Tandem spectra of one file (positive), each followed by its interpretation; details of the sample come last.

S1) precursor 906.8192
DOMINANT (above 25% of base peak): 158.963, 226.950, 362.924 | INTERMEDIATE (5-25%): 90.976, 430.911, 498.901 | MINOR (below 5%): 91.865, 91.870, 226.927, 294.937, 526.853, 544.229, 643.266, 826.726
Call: Reads as salt cluster ion (C13H13O26Na14+). RT = 37 s

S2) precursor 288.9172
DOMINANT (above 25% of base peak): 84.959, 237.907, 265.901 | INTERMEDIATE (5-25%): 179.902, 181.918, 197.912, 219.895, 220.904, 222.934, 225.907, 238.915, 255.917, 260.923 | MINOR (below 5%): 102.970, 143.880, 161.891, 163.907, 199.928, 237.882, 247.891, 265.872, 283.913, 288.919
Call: Reads as inorganic or metal-containing ion. RT = 105 s

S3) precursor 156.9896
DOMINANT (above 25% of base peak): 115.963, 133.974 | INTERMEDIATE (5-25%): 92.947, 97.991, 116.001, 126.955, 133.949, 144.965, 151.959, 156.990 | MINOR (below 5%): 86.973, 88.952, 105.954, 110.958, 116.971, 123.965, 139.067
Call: Reads as inorganic or metal-containing ion. RT = 311 s

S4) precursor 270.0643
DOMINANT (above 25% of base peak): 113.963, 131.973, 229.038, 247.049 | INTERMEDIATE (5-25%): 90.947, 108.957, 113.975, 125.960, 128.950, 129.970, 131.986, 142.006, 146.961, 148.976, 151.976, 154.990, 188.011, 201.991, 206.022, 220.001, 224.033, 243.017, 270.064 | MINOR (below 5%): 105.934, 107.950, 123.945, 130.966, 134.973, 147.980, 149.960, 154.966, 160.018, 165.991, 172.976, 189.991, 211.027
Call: Reads as iron adduct ion (FeC10H18N2O3+). RT = 355 s

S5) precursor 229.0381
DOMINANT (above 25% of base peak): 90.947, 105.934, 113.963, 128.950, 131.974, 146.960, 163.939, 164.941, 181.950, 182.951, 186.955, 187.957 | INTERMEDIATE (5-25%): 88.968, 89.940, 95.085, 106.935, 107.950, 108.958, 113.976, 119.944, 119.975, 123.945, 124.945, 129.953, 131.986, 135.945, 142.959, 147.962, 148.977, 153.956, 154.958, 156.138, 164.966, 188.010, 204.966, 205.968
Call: Reads as inorganic or metal-containing ion. RT = 356 s

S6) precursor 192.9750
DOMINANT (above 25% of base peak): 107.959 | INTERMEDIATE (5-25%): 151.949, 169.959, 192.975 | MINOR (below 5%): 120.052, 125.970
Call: Reads as calcium adduct ion (CaC3H4N3O3Na+). RT = 451 s

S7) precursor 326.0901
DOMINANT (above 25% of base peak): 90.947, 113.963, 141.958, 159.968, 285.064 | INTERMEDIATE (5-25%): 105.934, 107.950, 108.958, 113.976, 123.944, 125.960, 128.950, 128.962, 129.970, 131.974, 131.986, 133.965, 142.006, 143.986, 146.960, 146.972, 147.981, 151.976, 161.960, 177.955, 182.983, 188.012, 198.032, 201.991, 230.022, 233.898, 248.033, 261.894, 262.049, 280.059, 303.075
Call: Reads as iron adduct ion (FeC13H22N2O4+). RT = 507 s

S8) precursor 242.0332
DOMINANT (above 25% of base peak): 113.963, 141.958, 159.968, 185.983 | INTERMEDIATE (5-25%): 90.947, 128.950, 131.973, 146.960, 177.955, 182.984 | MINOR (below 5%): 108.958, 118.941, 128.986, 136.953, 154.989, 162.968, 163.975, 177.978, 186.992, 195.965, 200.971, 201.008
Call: Reads as inorganic or metal-containing ion. RT = 541 s

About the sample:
Instrument: Q Exactive
Run details: run type: blank
Project: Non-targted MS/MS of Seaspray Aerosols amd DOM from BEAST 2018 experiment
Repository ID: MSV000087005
